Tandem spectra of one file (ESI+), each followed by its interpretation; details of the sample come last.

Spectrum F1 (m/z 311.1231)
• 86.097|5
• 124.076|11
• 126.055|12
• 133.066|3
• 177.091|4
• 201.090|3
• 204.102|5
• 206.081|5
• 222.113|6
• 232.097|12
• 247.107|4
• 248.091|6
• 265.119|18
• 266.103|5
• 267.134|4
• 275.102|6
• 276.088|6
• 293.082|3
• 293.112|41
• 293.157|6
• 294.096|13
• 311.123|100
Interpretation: Precursor loses NH3 to 294.096, H2O to 293.112, 2 H2O to 275.102, CH2O2 to 265.119. Peaks explained: 294.096 C14H16NO6+, 293.112 C14H17N2O5+, 265.119 C13H17N2O4+, 232.097 C13H14NO3+. Likely formula C14H18N2O6 ([M+H]+, ion C14H19N2O6+). Likely class: Carboxylic acids and derivatives. Retention time: 1.6 min.

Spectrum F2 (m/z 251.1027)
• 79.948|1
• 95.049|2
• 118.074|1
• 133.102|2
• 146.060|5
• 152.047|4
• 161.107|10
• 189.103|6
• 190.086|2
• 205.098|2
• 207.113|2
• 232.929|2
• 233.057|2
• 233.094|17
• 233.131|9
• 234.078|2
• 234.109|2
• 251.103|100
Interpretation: Precursor loses NH3 to 234.078, CO2 to 207.113, CH2O2 to 205.098. Fragment formulas: 207.113 C11H15N2O2+, 205.098 C11H13N2O2+, 190.086 C11H12NO2+, 189.103 C11H13N2O+, 161.107 C10H13N2+, 146.060 C9H8NO+. The ion is C12H15N2O4+. Retention time: 1.6 min.

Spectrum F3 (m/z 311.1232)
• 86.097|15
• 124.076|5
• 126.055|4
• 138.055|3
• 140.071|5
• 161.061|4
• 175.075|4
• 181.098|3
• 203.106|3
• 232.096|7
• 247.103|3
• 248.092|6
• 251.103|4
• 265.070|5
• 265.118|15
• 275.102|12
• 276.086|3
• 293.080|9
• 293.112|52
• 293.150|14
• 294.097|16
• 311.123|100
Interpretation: Precursor loses NH3 to 294.097, H2O to 293.112, 2 H2O to 275.102, CH2O2 to 265.118. Main product ions: 294.097 C14H16NO6+, 293.112 C14H17N2O5+, 86.097 C5H12N+. Likely formula C14H18N2O6 ([M+H]+, ion C14H19N2O6+). Retention time: 1.5 min.

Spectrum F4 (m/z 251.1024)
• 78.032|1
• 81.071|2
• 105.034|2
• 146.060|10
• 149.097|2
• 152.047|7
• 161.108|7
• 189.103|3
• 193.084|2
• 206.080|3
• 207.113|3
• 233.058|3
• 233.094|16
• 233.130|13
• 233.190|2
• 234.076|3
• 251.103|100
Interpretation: Precursor loses NH3 to 234.076, CO2 to 207.113, CH3NO to 206.080. Fragments: 161.108 C10H13N2+, 146.060 C9H8NO+. The ion is C12H15N2O4+. Retention time: 1.5 min.

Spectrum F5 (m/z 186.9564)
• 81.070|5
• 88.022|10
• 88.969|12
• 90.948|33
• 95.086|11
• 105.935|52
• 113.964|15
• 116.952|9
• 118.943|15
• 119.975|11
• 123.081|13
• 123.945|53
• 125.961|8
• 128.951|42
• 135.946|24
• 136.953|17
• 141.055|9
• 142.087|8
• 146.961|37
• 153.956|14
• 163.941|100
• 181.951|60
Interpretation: Reads as inorganic or metal-containing ion. Retention time: 1.5 min.

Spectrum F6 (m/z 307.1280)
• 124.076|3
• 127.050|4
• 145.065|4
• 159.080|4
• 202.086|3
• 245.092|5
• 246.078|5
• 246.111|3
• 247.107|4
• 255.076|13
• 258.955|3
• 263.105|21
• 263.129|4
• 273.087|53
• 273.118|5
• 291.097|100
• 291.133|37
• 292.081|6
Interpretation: Best ion formula, uncertain: C15H19N2O5+. This scan alone may not settle the call. Retention time: 1.5 min.

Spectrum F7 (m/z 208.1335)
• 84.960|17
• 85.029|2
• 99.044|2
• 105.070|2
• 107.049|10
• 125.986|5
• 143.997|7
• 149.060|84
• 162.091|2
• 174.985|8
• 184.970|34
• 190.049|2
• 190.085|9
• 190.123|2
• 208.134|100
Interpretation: Precursor loses C3H9N to 149.060. The ion is C12H18NO2+. This scan alone may not settle the call. Retention time: 1.5 min.

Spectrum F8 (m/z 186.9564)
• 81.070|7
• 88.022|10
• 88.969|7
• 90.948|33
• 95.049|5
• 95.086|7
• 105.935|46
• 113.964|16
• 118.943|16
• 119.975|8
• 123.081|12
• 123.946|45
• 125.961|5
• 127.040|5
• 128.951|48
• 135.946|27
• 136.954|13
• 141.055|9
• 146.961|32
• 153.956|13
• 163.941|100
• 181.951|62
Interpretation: Reads as inorganic or metal-containing ion. Retention time: 1.6 min.

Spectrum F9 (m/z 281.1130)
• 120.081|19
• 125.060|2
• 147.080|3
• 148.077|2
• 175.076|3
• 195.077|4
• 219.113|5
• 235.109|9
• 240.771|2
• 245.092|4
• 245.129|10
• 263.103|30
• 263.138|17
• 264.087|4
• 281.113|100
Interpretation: Precursor loses NH3 to 264.087, H2O to 263.103, 2 H2O to 245.092, CH2O2 to 235.109. Fragments: 263.103 C13H15N2O4+, 235.109 C12H15N2O3+, 120.081 C8H10N+. Likely formula C13H16N2O5 ([M+H]+, ion C13H17N2O5+). Retention time: 1.5 min.

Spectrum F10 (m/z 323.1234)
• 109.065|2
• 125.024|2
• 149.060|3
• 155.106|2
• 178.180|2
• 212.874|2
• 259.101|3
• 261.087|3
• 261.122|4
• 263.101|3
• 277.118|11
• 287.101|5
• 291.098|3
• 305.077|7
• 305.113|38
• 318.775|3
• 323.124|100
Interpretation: Precursor loses H2O to 305.113, CH2O2 to 277.118. Fragments: 305.113 C15H17N2O5+, 291.098 C14H15N2O5+, 277.118 C14H17N2O4+, 261.122 C14H17N2O3+. Best ion formula, uncertain: C15H19N2O6+. Retention time: 1.5 min.

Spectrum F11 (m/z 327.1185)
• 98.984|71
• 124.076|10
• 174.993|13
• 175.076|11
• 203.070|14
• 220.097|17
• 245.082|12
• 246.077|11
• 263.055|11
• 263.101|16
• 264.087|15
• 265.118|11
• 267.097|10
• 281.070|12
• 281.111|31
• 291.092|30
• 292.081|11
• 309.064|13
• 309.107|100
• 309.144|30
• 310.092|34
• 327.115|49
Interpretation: Precursor loses NH3 to 310.092, H2O + NH3 to 292.081, C2H4O2 to 267.097. Assigned ions: 310.092 C14H16NO7+, 264.087 C13H14NO5+, 220.097 C12H14NO3+, 203.070 C12H11O3+. The ion is C14H19N2O7+. Retention time: 1.6 min.

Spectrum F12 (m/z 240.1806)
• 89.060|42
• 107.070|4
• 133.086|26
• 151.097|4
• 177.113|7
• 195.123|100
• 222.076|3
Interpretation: Precursor loses C2H7N to 195.123. Assigned ions: 195.123 C8H19O5+, 89.060 C4H9O2+. [M+NH4]+ of C10H22O5, probably 3,6,9,12-Tetraoxatetradecan-1-ol, CCOCCOCCOCCOCCO. Retention time: 1.7 min.
Candidates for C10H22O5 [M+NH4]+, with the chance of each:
- 3,6,9,12-Tetraoxatetradecan-1-ol, CCOCCOCCOCCOCCO: 0.73
- something else: 0.27

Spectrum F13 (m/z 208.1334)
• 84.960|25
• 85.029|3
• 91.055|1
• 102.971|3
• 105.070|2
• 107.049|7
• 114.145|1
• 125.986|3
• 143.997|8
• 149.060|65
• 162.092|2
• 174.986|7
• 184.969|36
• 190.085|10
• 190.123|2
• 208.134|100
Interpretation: Precursor loses C3H9N to 149.060. The ion is C12H18NO2+. This scan alone may not settle the call. Retention time: 1.6 min.

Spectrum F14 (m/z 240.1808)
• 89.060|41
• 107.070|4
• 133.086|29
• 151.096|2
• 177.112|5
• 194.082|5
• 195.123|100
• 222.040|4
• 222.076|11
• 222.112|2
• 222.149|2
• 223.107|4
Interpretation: Precursor loses C2H7N to 195.123. Likely formula C10H22O5 ([M+NH4]+, ion C10H26NO5+). This scan alone may not settle the call. Retention time: 1.5 min.

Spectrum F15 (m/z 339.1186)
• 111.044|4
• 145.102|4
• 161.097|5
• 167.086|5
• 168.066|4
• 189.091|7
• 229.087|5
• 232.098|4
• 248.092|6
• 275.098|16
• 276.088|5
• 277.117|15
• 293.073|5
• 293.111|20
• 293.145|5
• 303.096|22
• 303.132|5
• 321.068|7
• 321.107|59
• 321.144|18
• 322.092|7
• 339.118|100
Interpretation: Precursor loses NH3 to 322.092, H2O to 321.107. Fragments: 322.092 C15H16NO7+, 321.107 C15H17N2O6+, 276.088 C14H14NO5+, 248.092 C13H14NO4+, 229.087 C14H13O3+, 189.091 C12H13O2+. Likely formula C15H18N2O7 ([M+H]+, ion C15H19N2O7+). Retention time: 1.5 min.

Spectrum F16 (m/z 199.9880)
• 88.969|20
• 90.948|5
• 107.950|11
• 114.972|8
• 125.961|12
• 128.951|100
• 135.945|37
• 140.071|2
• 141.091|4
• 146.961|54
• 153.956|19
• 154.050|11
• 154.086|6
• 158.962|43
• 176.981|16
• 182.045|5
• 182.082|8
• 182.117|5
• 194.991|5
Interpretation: Reads as inorganic or metal-containing ion. Retention time: 1.6 min.

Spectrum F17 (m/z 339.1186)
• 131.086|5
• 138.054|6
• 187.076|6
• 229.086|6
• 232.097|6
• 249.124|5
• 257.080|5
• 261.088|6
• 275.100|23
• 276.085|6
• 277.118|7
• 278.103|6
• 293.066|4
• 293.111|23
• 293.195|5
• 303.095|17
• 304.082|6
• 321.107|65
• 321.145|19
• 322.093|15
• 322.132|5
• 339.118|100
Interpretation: Precursor loses NH3 to 322.093. Fragments: 322.093 C15H16NO7+, 321.107 C15H17N2O6+, 277.118 C14H17N2O4+. Likely formula C15H18N2O7 ([M+H]+, ion C15H19N2O7+). Retention time: 1.6 min.

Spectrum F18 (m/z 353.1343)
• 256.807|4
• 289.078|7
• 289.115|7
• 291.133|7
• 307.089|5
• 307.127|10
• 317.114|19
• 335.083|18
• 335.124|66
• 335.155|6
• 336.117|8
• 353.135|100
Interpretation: Precursor loses H2O to 335.124, 2 H2O to 317.114. Main product ions: 335.124 C16H19N2O6+, 317.114 C16H17N2O5+. Best ion formula, uncertain: C16H21N2O7+. Retention time: 1.6 min.

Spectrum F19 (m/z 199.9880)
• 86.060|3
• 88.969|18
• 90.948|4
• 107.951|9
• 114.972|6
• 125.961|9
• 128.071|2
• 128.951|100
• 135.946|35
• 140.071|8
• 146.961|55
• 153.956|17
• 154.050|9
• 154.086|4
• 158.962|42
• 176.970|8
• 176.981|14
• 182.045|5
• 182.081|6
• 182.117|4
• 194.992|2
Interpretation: Reads as inorganic or metal-containing ion. Retention time: 1.5 min.

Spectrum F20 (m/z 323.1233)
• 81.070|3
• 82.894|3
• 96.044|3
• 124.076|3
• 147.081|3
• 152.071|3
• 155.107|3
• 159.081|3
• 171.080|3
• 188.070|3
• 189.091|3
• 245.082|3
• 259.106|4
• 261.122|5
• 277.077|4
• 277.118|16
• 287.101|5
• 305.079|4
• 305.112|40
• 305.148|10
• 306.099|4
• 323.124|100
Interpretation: Precursor loses H2O to 305.112, CH2O2 to 277.118. Main product ions: 277.118 C14H17N2O4+, 188.070 C11H10NO2+. Likely formula C15H18N2O6 ([M+H]+, ion C15H19N2O6+). Retention time: 1.6 min.

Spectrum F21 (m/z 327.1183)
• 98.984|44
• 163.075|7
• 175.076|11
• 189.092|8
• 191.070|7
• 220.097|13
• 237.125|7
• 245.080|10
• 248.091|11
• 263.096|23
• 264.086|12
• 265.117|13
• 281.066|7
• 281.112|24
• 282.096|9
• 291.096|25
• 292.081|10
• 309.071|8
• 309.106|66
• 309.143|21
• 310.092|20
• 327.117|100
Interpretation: Precursor loses NH3 to 310.092, H2O + NH3 to 292.081, CH3NO to 282.096. No formula scored well. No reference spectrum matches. Retention time: 1.5 min.

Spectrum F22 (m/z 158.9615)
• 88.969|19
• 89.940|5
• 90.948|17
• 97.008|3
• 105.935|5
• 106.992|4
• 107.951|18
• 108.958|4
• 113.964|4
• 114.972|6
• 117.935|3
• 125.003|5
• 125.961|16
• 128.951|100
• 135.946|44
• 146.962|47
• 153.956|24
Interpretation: Reads as inorganic or metal-containing ion. Retention time: 1.5 min.

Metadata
Source given for the study: environmental samples
Instrument: Q-Exactive
Preparation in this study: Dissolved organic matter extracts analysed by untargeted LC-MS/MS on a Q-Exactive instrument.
Method: Q-Exactive LC-MS/MS
Material: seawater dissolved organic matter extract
Dataset: DOM Scripps Pier - 02162016
Repository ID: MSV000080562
